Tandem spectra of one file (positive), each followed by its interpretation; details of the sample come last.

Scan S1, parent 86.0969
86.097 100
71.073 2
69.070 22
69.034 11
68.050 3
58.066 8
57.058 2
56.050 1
Mass differences fit NH3 to 69.070, C2H4 to 58.066. Retention time: 696 s.

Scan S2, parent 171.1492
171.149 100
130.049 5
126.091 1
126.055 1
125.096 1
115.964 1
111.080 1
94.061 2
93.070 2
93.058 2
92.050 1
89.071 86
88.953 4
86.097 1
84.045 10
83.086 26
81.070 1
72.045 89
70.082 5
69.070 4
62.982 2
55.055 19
Tentatively 3-Cyclohexyl-1,1-dimethylurea, CN(C)C(=O)NC1CCCCC1 (C9H18N2O, [M+H]+). Confidence 0.55. Retention time: 696 s.
Assigned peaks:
  171.149 = C9H19N2O+ precursor
  89.071 = C3H9N2O+
  84.045 = C4H6NO+
  83.086 = C6H11+
  72.045 = C3H6NO+
  55.055 = C4H7+
Candidates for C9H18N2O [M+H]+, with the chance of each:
  3-Cyclohexyl-1,1-dimethylurea, CN(C)C(=O)NC1CCCCC1, p=55%
  other, p=45%

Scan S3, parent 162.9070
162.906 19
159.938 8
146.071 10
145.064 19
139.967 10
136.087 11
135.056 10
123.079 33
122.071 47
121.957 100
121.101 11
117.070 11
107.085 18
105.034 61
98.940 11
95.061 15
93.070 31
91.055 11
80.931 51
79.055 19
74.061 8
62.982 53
Not annotated. Retention time: 697 s.

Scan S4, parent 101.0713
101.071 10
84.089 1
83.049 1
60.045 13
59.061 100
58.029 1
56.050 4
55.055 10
C4H9N2O+; most likely C4H8N2O as [M+H]+. No structure assigned. Likely class: Carboxylic acids and derivatives. Confidence 0.81. Retention time: 697 s.
Assigned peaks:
  101.071 = C4H9N2O+ precursor
  60.045 = C2H6NO+
  59.061 = C2H7N2+
Candidates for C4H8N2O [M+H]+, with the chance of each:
  N-(1-aminoethylidene)acetamide, CC(=O)N=C(C)N, p=10%
  N-(methyliminomethyl)acetamide, CN=CNC(C)=O, p=5%
  other, p=85%

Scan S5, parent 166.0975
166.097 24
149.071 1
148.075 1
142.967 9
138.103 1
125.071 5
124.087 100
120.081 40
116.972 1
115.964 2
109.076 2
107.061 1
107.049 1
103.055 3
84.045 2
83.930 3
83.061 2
C8H12N3O+; most likely C8H11N3O as [M+H]+. No structure assigned. Likely class: Organonitrogen compounds. Confidence 0.87. Retention time: 698 s.
Assigned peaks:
  166.097 = C8H12N3O+ precursor
  125.071 = C6H9N2O+
  124.087 = C6H10N3+

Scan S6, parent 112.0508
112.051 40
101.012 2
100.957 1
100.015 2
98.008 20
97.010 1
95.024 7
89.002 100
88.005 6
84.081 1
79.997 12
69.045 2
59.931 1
Ion formula probably C4H6N3O+. Some main peaks are unassigned, so the spectrum may be mixed. Retention time: 699 s.

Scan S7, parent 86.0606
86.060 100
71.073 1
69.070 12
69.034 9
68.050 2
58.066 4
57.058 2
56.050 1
Mass differences fit NH3 to 69.034, H2O to 68.050, CO to 58.066. Retention time: 700 s.

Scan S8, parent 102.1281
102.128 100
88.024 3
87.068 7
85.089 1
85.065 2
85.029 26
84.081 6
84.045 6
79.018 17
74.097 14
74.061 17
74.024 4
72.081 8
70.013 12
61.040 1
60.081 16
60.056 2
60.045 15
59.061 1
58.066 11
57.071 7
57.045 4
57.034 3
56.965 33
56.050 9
Mass differences fit C2H4 to 74.097, C3H6 to 60.081, C2H7N to 57.071. Fragments with one fitting formula: 72.081 C4H10N+. Retention time: 701 s.

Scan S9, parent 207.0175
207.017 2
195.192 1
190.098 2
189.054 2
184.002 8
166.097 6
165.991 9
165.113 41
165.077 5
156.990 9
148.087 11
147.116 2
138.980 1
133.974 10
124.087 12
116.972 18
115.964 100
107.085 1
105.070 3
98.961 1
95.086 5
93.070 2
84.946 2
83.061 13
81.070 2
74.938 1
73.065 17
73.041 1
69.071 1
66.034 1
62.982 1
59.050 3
Fragments with one fitting formula: 83.061 C4H7N2+. Retention time: 701 s.

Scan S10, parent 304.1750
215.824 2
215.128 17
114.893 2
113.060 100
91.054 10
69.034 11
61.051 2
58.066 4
Likely C=C(C)C(=O)OCCOCCOCCOC(=O)C(=C)C (C14H22O6, [M+NH4]+). Likely class: Carboxylic acids and derivatives. Confidence 0.74. Retention time: 701 s.
Assigned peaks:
  215.128 = C11H19O4+
  113.060 = C6H9O2+ (piece *CCOC(=O)C(=C)C)
  91.054 = C7H7+
  69.034 = C4H5O+ (piece *C(=O)C(=C)C)
Candidates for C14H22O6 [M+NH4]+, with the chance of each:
  C=C(C)C(=O)OCCOCCOCCOC(=O)C(=C)C, p=74%
  other, p=26%

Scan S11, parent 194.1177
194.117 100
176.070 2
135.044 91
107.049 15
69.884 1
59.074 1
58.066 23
Tentatively (4-carboxyphenyl)methyl-trimethylazanium, C[N+](C)(C)Cc1ccc(C(=O)O)cc1 (C11H16NO2, [M]+). Confidence 0.58. Retention time: 702 s.
Assigned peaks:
  194.117 = C11H16NO2+ precursor
  135.044 = C8H7O2+
  107.049 = C7H7O+
  58.066 = C3H8N+
Candidates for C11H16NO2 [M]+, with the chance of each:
  (4-carboxyphenyl)methyl-trimethylazanium, C[N+](C)(C)Cc1ccc(C(=O)O)cc1, p=58%
  (3-carboxyphenyl)methyl-trimethylazanium, C[N+](C)(C)Cc1cccc(C(=O)O)c1, p=6%
  other, p=36%

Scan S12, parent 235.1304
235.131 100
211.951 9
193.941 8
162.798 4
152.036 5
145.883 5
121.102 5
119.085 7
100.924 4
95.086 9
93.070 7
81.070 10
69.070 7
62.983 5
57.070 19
Fragments with one fitting formula: 95.086 C7H11+, 93.070 C7H9+, 81.070 C6H9+. Retention time: 702 s.

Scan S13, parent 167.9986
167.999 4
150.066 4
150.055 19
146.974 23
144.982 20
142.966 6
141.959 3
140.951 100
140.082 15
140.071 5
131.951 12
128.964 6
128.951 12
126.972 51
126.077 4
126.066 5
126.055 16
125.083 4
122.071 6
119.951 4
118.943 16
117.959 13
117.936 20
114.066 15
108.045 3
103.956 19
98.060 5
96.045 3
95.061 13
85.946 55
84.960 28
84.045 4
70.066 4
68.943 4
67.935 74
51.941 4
Reads as inorganic or metal-containing ion. Confidence 0.80. Retention time: 704 s.

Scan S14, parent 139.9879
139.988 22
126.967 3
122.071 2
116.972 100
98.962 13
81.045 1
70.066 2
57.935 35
Reads as inorganic or metal-containing ion. Confidence 0.80. Retention time: 704 s.

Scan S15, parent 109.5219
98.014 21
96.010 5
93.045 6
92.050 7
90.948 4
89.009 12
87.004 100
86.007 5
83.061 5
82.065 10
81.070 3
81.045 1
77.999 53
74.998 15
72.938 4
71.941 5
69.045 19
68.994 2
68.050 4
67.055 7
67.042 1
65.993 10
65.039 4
No annotation. Retention time: 704 s.

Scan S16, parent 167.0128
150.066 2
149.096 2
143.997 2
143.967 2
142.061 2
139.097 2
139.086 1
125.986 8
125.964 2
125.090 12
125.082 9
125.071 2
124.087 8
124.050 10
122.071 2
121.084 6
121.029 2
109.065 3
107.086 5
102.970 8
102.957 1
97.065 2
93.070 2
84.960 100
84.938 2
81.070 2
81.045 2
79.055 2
Unassigned. Retention time: 705 s.

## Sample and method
MS platform: Q Exactive Plus
Study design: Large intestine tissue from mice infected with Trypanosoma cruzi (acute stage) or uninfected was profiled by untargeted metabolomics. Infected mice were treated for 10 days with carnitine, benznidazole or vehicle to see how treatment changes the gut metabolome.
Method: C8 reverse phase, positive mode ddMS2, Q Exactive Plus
Run type: blank
Title: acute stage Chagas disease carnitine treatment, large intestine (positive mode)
